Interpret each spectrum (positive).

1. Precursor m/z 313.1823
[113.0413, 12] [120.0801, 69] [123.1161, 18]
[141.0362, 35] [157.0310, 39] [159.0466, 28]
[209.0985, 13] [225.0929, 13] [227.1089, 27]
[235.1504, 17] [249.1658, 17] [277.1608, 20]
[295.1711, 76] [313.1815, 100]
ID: Precursor loses H2O to 295.1711, 2 H2O to 277.1608, CH2O2 + H2O to 249.1658. Low-mass fragments fit 123.1161 C9H15+. Observed at 3.8 min.

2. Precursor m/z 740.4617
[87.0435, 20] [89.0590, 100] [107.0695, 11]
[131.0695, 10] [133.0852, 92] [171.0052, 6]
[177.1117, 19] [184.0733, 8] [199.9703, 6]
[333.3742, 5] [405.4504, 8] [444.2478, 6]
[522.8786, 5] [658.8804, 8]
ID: [M+NH4]+ of C32H66O17, probably HO-PEG16-OH, OCCOCCOCCOCCOCCOCCOCCOCCOCCOCCOCCOCCOCCOCCOCCOCCO. Likely class: Organooxygen compounds. Observed at 4.6 min.
Peak formulas, by exact mass: 177.1117 = C8H17O4+ (piece *CCOCCOCCOCCO) | 133.0852 = C6H13O3+ (piece *CCOCCOCCO) | 131.0695 = C6H11O3+ | 107.0695 = C4H11O3+ (piece *OCCOCCO) | 89.0590 = C4H9O2+ (piece *CCOCCO) | 87.0435 = C4H7O2+
Possible structures for C32H66O17 [M+NH4]+ (probability): HO-PEG16-OH, OCCOCCOCCOCCOCCOCCOCCOCCOCCOCCOCCOCCOCCOCCOCCOCCO 81% | not listed 19%

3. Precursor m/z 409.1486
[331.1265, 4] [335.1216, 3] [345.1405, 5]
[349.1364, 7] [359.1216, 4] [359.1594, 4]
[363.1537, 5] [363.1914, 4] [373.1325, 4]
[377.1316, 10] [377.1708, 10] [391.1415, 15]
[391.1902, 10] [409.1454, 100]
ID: Best ion formula, uncertain: C20H25O9+. Observed at 3.9 min.

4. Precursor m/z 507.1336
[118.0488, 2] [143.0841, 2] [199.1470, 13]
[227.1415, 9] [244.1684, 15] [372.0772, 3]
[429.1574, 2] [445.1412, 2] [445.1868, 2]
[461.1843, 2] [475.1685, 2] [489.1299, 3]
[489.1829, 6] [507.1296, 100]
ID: Low-mass fragments fit 143.0841 C11H11+, 118.0488 C4H8NO3+. Observed at 4.0 min.

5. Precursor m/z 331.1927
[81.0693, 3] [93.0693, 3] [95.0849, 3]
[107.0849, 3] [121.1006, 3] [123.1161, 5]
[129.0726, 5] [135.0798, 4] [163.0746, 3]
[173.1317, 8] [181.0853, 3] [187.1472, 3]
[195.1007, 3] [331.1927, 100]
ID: Ranked ion formulas (unconfirmed): C17H31O4S+ (score 0.59, explains 96%). The first would be C17H30O4S as [M+H]+. Under C17H31O4S+: main product ions: 195.1007 C11H15O3+, 187.1472 C14H19+, 181.0853 C10H13O3+, 173.1317 C13H17+, 163.0746 C10H11O2+, 135.0798 C9H11O+, 129.0726 C7H13S+, 123.1161 C9H15+, 121.1006 C9H13+, 107.0849 C8H11+, 95.0849 C7H11+, 93.0693 C7H9+, 81.0693 C6H9+. Observed at 4.6 min.

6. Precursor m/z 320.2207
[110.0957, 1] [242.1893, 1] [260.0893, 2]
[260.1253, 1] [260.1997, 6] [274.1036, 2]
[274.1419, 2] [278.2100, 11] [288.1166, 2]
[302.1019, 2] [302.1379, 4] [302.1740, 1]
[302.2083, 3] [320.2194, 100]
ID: Ion C19H30NO3+, likely [M+H]+ of C19H29NO3; structure open. This scan alone may not settle the call. Observed at 3.9 min.
Peak formulas, by exact mass: 320.2194 = C19H30NO3+ precursor | 278.2100 = C17H28NO2+ loss of C2H2O | 260.1997 = C17H26NO+ loss of C2H4O2 | 242.1893 = C17H24N+ loss of C2H6O3 | 110.0957 = C7H12N+

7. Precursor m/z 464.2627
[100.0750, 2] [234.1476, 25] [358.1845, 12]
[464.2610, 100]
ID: Best ion formula, uncertain: C25H38NO7+. Observed at 4.6 min.
Peak formulas, by exact mass: 464.2610 = C25H38NO7+ precursor | 358.1845 = C17H28NO7+ | 234.1476 = C14H20NO2+ | 100.0750 = C5H10NO+

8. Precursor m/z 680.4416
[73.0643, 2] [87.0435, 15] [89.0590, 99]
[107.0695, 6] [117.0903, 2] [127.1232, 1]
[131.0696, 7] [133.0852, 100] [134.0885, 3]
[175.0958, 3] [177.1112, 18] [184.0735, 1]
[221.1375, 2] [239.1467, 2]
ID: Ion C30H66NO15+, likely [M+NH4]+ of C30H62O15; structure open. Likely class: Organooxygen compounds. Observed at 4.3 min.
Peak formulas, by exact mass: 177.1112 = C8H17O4+ | 133.0852 = C6H13O3+ | 131.0696 = C6H11O3+ | 107.0695 = C4H11O3+ | 89.0590 = C4H9O2+ | 87.0435 = C4H7O2+
Possible structures for C30H62O15 [M+NH4]+ (probability): CCOCCOCCOCCOCCOCCOCCOCCOCCOCCOCCOCCOCCOCCOCCO 43% | OCCOCCOCCOCCOCCOCCOCCCCOCCOCCOCCOCCOCCOCCOCCO 17% | not listed 40%

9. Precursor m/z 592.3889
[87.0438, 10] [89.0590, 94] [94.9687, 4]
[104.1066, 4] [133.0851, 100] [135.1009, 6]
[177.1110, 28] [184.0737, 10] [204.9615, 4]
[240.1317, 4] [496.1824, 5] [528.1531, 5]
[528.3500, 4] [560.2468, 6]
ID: Ion C26H58NO13+, likely [M+NH4]+ of C26H54O13; structure open. Likely class: Organooxygen compounds. Observed at 4.0 min.
Peak formulas, by exact mass: 184.0737 = C12H10NO+ | 177.1110 = C8H17O4+ | 135.1009 = C6H15O3+ | 133.0851 = C6H13O3+ | 89.0590 = C4H9O2+ | 87.0438 = C4H7O2+
Possible structures for C26H54O13 [M+NH4]+ (probability): CCOCCOCCOCCOCCOCCOCCOCCOCCOCCOCCOCCOCCO 16% | OCCOCCOCCOCCOCCOCCCCOCCOCCOCCOCCOCCOCCO 9% | not listed 75%

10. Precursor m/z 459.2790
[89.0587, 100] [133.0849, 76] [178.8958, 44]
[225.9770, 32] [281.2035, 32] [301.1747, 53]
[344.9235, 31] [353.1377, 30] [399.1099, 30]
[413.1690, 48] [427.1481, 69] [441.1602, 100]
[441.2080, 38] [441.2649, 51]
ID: Tentatively decaethylene glycol, OCCOCCOCCOCCOCCOCCOCCOCCOCCOCCO (C20H42O11, [M+H]+). Observed at 3.7 min.

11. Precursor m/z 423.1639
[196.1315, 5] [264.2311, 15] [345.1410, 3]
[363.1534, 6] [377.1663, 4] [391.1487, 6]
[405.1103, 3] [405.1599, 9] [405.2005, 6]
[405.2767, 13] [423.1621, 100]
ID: Ion formula C21H27O9+; adduct and structure open. This scan alone may not settle the call. Observed at 4.1 min.

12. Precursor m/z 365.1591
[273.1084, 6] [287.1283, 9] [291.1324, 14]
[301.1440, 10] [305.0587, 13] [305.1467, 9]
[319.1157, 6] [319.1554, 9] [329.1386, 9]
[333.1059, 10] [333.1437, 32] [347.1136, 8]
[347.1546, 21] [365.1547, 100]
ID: Likely metal adduct ion. Observed at 4.5 min.

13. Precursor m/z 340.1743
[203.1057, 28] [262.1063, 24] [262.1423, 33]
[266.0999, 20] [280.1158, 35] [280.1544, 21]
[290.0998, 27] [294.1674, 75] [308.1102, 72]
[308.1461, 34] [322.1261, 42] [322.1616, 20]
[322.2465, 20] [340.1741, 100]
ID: Ion C17H26NO6+, likely [M+H]+ of C17H25NO6; structure open. Observed at 4.5 min.
Peak formulas, by exact mass: 340.1741 = C17H26NO6+ precursor | 294.1674 = C16H24NO4+ loss of CH2O2 | 280.1158 = C14H18NO5+ loss of C3H8O | 266.0999 = C13H16NO5+ loss of C4H10O | 262.1423 = C15H20NO3+ loss of C2H6O3 | 262.1063 = C14H16NO4+ loss of C3H10O2 | 203.1057 = C13H15O2+

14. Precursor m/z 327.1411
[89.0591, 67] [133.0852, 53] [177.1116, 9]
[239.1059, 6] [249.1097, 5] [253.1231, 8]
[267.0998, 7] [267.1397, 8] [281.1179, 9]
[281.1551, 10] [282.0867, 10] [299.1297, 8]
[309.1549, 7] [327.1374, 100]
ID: Low-mass fragments fit 133.0852 C6H13O3+, 89.0591 C4H9O2+. Possible markers: 133.0852 (polyethylene glycol unit), 89.0591 (polyethylene glycol unit). Observed at 4.3 min.

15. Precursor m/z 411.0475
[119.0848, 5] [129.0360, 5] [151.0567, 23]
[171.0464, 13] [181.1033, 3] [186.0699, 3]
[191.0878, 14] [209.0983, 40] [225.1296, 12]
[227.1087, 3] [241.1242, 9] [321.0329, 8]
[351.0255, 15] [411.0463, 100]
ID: Ranked ion formulas (unconfirmed): C16H20BrN4O2S+ (score 0.33, explains 87%). Precursor loses C2H4O2 to 351.0255. Low-mass fragments fit 119.0848 C9H11+. Observed at 4.6 min.

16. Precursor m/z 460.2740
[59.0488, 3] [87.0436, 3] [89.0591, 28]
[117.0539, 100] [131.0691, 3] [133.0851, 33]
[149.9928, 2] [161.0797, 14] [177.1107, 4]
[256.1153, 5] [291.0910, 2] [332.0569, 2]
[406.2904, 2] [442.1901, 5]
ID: [M+NH4]+ of C19H38O11, probably COC(=O)COCCOCCOCCOCCOCCOCCOCCOCCO. Likely class: Carboxylic acids and derivatives. Observed at 4.1 min.
Peak formulas, by exact mass: 177.1107 = C8H17O4+ (piece *CCOCCOCCOCCO) | 161.0797 = C7H13O4+ | 133.0851 = C6H13O3+ (piece *CCOCCOCCO) | 117.0539 = C5H9O3+ | 89.0591 = C4H9O2+ (piece *CCOCCO)
Possible structures for C19H38O11 [M+NH4]+ (probability): COC(=O)COCCOCCOCCOCCOCCOCCOCCOCCO 72% | O=C(O)CCOCCOCCOCCOCCOCCOCCOCCOCCO 5% | not listed 23%

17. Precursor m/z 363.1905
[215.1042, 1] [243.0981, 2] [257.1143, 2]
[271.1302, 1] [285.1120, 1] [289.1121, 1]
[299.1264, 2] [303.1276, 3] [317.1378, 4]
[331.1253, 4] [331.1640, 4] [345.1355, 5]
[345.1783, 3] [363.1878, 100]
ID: Precursor loses H2O to 345.1783, CH4O to 331.1640. Observed at 4.5 min.

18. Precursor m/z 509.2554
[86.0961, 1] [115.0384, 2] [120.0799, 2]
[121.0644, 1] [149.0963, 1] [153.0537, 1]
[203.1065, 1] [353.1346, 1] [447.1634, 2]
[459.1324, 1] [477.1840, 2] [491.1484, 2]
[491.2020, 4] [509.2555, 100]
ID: Low-mass fragments fit 153.0537 C8H9O3+, 121.0644 C8H9O+, 120.0799 C8H10N+, 115.0384 C5H7O3+, 86.0961 C5H12N+. Possible markers: 120.0799 (phenylalanine immonium), 86.0961 (leucine or isoleucine immonium). Observed at 4.3 min.

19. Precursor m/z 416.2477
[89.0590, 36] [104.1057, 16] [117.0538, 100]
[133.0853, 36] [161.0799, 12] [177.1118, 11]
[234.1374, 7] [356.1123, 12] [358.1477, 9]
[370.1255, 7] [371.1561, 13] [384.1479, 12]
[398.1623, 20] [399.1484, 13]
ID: Tentatively COC(=O)COCCOCCOCCOCCOCCOCCOCCO or a related isomer (C17H34O10, [M+NH4]+). Observed at 3.9 min.
Peak formulas, by exact mass: 177.1118 = C8H17O4+ | 161.0799 = C7H13O4+ | 133.0853 = C6H13O3+ | 117.0538 = C5H9O3+ | 89.0590 = C4H9O2+
Possible structures for C17H34O10 [M+NH4]+ (probability): COC(=O)COCCOCCOCCOCCOCCOCCOCCO 42% | not listed 58%

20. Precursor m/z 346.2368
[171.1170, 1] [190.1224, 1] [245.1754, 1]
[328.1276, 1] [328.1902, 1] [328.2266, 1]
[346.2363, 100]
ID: Ion formula C21H32NO3+; adduct and structure open. Observed at 4.2 min.

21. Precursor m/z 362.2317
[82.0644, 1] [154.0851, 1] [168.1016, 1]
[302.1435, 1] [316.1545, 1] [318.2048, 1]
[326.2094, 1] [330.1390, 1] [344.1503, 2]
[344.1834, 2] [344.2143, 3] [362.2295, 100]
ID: Ion formula C21H32NO4+; adduct and structure open. This scan alone may not settle the call. Observed at 4.1 min.

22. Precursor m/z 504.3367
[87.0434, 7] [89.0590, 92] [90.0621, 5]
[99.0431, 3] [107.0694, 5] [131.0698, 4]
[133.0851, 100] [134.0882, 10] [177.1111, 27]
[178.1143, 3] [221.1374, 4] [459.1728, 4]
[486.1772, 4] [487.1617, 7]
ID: Tentatively CCOCCOCCOCCOCCOCCOCCOCCOCCOCCOCCO (C22H46O11, [M+NH4]+). Likely class: Organooxygen compounds. Observed at 3.7 min.
Peak formulas, by exact mass: 177.1111 = C8H17O4+ | 133.0851 = C6H13O3+ | 131.0698 = C6H11O3+ | 107.0694 = C4H11O3+ | 89.0590 = C4H9O2+ | 87.0434 = C4H7O2+
Possible structures for C22H46O11 [M+NH4]+ (probability): CCOCCOCCOCCOCCOCCOCCOCCOCCOCCOCCO 62% | OCCOCCOCCOCCOCCCCOCCOCCOCCOCCOCCO 3% | not listed 35%

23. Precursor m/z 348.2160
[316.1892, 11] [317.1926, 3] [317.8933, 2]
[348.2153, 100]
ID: Best ion formula, uncertain: C20H30NO4+. Observed at 4.2 min.
Peak formulas, by exact mass: 348.2153 = C20H30NO4+ precursor | 316.1892 = C19H26NO3+ loss of CH4O

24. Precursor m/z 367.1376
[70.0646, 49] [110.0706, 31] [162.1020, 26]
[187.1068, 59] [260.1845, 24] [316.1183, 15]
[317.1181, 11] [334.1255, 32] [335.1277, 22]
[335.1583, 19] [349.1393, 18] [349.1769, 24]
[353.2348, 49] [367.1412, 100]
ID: Low-mass fragments fit 162.1020 C9H12N3+, 110.0706 C5H8N3+, 70.0646 C4H8N+. Possible markers: 110.0706 (histidine immonium), 70.0646 (proline immonium). Observed at 3.6 min.

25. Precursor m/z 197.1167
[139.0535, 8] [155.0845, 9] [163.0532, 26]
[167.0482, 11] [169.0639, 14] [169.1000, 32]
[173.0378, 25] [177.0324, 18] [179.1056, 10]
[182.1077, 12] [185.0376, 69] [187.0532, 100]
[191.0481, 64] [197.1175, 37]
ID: Ion formula C11H17O3+; adduct and structure open. This scan alone may not settle the call. Observed at 4.4 min.

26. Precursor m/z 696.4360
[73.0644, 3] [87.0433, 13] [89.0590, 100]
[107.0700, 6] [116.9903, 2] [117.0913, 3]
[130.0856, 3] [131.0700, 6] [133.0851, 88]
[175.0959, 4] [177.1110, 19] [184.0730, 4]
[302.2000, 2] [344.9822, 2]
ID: [M+NH4]+ of C30H62O16, probably HO-PEG15-OH, OCCOCCOCCOCCOCCOCCOCCOCCOCCOCCOCCOCCOCCOCCOCCO. Likely class: Organooxygen compounds. Observed at 4.4 min.
Peak formulas, by exact mass: 177.1110 = C8H17O4+ (piece *CCOCCOCCOCCO) | 175.0959 = C8H15O4+ | 133.0851 = C6H13O3+ (piece *CCOCCOCCO) | 131.0700 = C6H11O3+ | 107.0700 = C4H11O3+ (piece *OCCOCCO) | 89.0590 = C4H9O2+ (piece *CCOCCO) | 87.0433 = C4H7O2+
Possible structures for C30H62O16 [M+NH4]+ (probability): HO-PEG15-OH, OCCOCCOCCOCCOCCOCCOCCOCCOCCOCCOCCOCCOCCOCCOCCO 88% | not listed 12%

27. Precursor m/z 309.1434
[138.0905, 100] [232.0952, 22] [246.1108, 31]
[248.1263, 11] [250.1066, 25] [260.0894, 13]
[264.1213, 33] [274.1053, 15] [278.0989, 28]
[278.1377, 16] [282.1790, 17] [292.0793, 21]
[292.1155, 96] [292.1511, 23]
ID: Ion C15H21N2O5+, likely [M+H]+ of C15H20N2O5; structure open. This scan alone may not settle the call. Observed at 3.6 min.
Peak formulas, by exact mass: 292.1155 = C15H18NO5+ loss of NH3 | 274.1053 = C15H16NO4+ loss of H2O + NH3 | 264.1213 = C14H18NO4+ loss of CH3NO | 260.0894 = C14H14NO4+ loss of CH7NO | 250.1066 = C13H16NO4+ loss of C2H5NO | 248.1263 = C14H18NO3+ loss of CH3NO2 | 246.1108 = C14H16NO3+ loss of CH5NO2 | 232.0952 = C13H14NO3+ loss of C2H7NO2 | 138.0905 = C8H12NO+
Possible structures for C15H20N2O5 [M+H]+ (probability): COC(=O)CC(N)C(=O)NC(Cc1ccccc1)C(=O)OC 10% | not listed 90%

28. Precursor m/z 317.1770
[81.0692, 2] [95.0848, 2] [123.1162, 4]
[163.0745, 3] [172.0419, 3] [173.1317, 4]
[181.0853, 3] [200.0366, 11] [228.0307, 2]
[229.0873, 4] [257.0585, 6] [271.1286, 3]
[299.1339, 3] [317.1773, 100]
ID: Reads as calcium adduct ion (CaC16H27N3O+). Observed at 3.8 min.

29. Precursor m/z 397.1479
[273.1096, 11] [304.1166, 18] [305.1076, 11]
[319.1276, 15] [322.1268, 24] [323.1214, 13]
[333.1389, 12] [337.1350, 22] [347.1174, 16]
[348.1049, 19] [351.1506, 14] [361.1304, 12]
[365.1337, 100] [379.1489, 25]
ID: Best ion formula, uncertain: C19H25O9+. This scan alone may not settle the call. Observed at 4.1 min.

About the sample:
Source given for the study: environmental samples
Mass spectrometer: LTQ Orbitrap Elite
Material: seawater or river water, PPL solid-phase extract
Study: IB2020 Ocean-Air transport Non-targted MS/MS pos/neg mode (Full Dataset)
